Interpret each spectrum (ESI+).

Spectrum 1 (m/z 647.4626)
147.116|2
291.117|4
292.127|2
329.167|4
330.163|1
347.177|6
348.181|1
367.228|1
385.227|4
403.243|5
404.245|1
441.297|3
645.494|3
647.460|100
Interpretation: [M+H]+ of C42H63O3P; a weak lead is Irgafos 168, CC(C)(C)c1ccc(OP(Oc2ccc(C(C)(C)C)cc2C(C)(C)C)Oc2ccc(C(C)(C)C)cc2C(C)(C)C)c(C(C)(C)C)c1 or something close to it. Likely class: Benzene and substituted derivatives. Confidence 0.58. Retention 2077 s.
Fragment ions: 147.116: C11H15+ | 403.243: C24H36O3P+ | 647.460: C42H64O3P+ (precursor)
Ranked candidates for C42H63O3P [M+H]+: 0.43 Irgafos 168, CC(C)(C)c1ccc(OP(Oc2ccc(C(C)(C)C)cc2C(C)(C)C)Oc2ccc(C(C)(C)C)cc2C(C)(C)C)c(C(C)(C)C)c1 | 0.13 tris(2,6-ditert-butylphenyl) phosphite, CC(C)(C)c1cccc(C(C)(C)C)c1OP(Oc1c(C(C)(C)C)cccc1C(C)(C)C)Oc1c(C(C)(C)C)cccc1C(C)(C)C | 0.44 something else

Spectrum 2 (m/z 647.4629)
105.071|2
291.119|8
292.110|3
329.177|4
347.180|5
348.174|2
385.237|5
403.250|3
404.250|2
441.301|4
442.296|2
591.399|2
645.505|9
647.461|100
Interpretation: Tentative composition C42H64O3P+. This scan alone may not settle the call. Retention 2068 s.

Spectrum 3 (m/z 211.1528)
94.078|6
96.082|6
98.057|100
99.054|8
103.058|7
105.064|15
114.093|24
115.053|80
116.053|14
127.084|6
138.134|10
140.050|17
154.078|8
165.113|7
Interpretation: Small ions: 114.093 C6H12NO+. No confident formula. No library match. Retention 2405 s.

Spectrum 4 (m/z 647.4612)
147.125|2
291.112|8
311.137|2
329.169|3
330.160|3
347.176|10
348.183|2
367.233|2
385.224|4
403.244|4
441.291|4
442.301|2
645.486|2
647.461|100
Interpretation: [M+H]+ of C42H63O3P; a weak lead is Irgafos 168, CC(C)(C)c1ccc(OP(Oc2ccc(C(C)(C)C)cc2C(C)(C)C)Oc2ccc(C(C)(C)C)cc2C(C)(C)C)c(C(C)(C)C)c1 or something close to it. This scan alone may not settle the call. Confidence 0.54. Retention 2078 s.
Fragment ions: 291.112: C16H20O3P+ | 403.244: C24H36O3P+ | 647.461: C42H64O3P+ (precursor)
Ranked candidates for C42H63O3P [M+H]+: 0.31 Irgafos 168, CC(C)(C)c1ccc(OP(Oc2ccc(C(C)(C)C)cc2C(C)(C)C)Oc2ccc(C(C)(C)C)cc2C(C)(C)C)c(C(C)(C)C)c1 | 0.09 tris(2,6-ditert-butylphenyl) phosphite, CC(C)(C)c1cccc(C(C)(C)C)c1OP(Oc1c(C(C)(C)C)cccc1C(C)(C)C)Oc1c(C(C)(C)C)cccc1C(C)(C)C | 0.60 something else

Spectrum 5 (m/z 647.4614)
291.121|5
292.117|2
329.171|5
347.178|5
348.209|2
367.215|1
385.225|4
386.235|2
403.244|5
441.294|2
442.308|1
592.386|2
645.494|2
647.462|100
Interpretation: Tentative composition C42H64O3P+. This scan alone may not settle the call. Retention 2076 s.

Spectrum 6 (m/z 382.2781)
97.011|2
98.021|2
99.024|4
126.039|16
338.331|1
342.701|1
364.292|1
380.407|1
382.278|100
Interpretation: Tentative composition C22H40NO2S+. This scan alone may not settle the call. Retention 2091 s.

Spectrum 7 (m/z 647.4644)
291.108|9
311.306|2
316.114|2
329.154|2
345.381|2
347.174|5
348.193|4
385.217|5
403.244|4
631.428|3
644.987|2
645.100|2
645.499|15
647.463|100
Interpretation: Tentative composition C42H64O3P+. This scan alone may not settle the call. Retention 2064 s.

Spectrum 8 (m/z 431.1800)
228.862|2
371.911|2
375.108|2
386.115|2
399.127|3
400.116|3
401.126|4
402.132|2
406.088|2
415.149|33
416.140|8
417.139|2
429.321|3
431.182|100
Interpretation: Tentatively CC(C)(C)c1ccc2oc(-c3ccc(-c4nc5cc(C(C)(C)C)ccc5o4)s3)nc2c1 (C26H26N2O2S, [M+H]+). This scan alone may not settle the call. Confidence 0.52. Retention 2083 s.
Fragment ions: 415.149: C25H23N2O2S+ | 431.182: C26H27N2O2S+ (precursor)
Ranked candidates for C26H26N2O2S [M+H]+: 0.52 CC(C)(C)c1ccc2oc(-c3ccc(-c4nc5cc(C(C)(C)C)ccc5o4)s3)nc2c1 | 0.04 CC1(C)CCN2CCC(C)(C)c3c2c1cc1cc(-c2nc4ccccc4s2)c(=O)oc31 | 0.44 something else

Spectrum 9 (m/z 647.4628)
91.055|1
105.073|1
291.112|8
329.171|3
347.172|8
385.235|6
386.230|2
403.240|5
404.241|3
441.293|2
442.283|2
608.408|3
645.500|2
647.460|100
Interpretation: Tentative composition C42H64O3P+. This scan alone may not settle the call. Retention 2086 s.

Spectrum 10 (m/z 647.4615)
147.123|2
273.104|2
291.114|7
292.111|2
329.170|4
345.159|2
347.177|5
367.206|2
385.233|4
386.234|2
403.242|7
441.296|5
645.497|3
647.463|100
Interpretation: [M+H]+ of C42H63O3P; a weak lead is Irgafos 168, CC(C)(C)c1ccc(OP(Oc2ccc(C(C)(C)C)cc2C(C)(C)C)Oc2ccc(C(C)(C)C)cc2C(C)(C)C)c(C(C)(C)C)c1 or something close to it. Confidence 0.58. Retention 2074 s.
Fragment ions: 345.159: C20H26O3P+ | 403.242: C24H36O3P+ | 647.463: C42H64O3P+ (precursor)
Ranked candidates for C42H63O3P [M+H]+: 0.43 Irgafos 168, CC(C)(C)c1ccc(OP(Oc2ccc(C(C)(C)C)cc2C(C)(C)C)Oc2ccc(C(C)(C)C)cc2C(C)(C)C)c(C(C)(C)C)c1 | 0.11 tris(2,6-ditert-butylphenyl) phosphite, CC(C)(C)c1cccc(C(C)(C)C)c1OP(Oc1c(C(C)(C)C)cccc1C(C)(C)C)Oc1c(C(C)(C)C)cccc1C(C)(C)C | 0.03 tris(2,3-ditert-butylphenyl) phosphite, CC(C)(C)c1cccc(OP(Oc2cccc(C(C)(C)C)c2C(C)(C)C)Oc2cccc(C(C)(C)C)c2C(C)(C)C)c1C(C)(C)C | 0.43 something else

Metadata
Species: Micromonospora aurantiaca
MS platform: micrOTOF-Q II
Preparation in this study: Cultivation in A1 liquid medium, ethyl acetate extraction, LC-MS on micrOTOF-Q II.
This injection: medium: A1 liquid medium; extract: ethyl acetate; material: culture extract
Dataset: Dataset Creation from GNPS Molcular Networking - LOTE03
